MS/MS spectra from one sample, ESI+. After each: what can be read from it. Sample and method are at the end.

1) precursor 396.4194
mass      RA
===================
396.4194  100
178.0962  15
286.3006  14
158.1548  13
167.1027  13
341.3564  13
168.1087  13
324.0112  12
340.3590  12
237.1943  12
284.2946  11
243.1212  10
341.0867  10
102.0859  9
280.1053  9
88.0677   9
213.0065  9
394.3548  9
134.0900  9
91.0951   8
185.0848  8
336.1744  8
Best ion formula, uncertain: C26H54NO+. A better scan would help confirm this. Observed at 725 s.

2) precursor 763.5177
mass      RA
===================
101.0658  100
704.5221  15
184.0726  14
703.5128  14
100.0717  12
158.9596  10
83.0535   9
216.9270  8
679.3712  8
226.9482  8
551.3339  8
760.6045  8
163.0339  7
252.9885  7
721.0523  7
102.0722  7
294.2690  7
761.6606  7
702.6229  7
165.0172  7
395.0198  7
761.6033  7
Best ion formula, uncertain: C42H77NaO8P+. This ion alone may not settle the call. Some main peaks are unassigned, so the spectrum may be mixed. Observed at 769 s.

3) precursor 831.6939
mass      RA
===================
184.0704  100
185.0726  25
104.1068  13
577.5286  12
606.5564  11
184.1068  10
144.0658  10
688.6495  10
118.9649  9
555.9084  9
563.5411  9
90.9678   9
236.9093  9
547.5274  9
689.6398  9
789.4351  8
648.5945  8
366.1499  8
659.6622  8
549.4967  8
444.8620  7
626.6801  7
Best ion formula, uncertain: C47H96N2O7P+. Observed at 804 s.

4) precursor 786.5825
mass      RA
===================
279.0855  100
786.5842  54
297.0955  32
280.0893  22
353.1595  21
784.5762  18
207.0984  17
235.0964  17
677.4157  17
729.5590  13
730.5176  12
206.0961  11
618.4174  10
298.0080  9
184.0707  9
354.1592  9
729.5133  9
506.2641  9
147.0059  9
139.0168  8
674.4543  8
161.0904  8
Neutral losses: C4H8 to 730.5176. Small ions: 161.0904 C6H13N2O3+. Formula: undetermined. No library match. Observed at 730 s.

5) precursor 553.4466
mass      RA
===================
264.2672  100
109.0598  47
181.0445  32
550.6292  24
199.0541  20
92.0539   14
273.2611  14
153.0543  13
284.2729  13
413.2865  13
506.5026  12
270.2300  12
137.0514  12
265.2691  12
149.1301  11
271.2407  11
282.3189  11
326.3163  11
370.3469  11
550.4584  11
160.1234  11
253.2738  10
Best ion formula, uncertain: C33H61O6+. A better scan would help confirm this. Some main peaks are unassigned, so the spectrum may be mixed. Observed at 710 s.

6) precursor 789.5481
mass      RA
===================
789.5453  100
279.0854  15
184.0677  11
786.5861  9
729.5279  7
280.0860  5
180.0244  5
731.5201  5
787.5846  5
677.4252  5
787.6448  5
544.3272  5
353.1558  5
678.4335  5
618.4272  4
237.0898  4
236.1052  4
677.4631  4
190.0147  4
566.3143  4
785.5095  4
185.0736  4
Best ion formula, uncertain: C46H78O8P+. This ion alone may not settle the call. Observed at 730 s.

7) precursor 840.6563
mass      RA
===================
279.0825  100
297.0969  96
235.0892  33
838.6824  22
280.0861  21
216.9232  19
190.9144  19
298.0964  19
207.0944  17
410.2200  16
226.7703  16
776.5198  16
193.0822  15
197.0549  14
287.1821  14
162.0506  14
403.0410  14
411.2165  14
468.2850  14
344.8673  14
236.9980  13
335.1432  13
Best ion formula, uncertain: C48H90NO10+. A better scan would help confirm this. Observed at 746 s.

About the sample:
Study organism: Homo sapiens
MS platform: maXis
Study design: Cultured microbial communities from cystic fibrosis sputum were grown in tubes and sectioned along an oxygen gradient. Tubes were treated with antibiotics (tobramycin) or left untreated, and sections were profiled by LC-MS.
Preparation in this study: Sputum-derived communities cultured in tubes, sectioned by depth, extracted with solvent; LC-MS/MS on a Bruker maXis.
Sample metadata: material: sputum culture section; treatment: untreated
Study: 3D WinCF Tubes
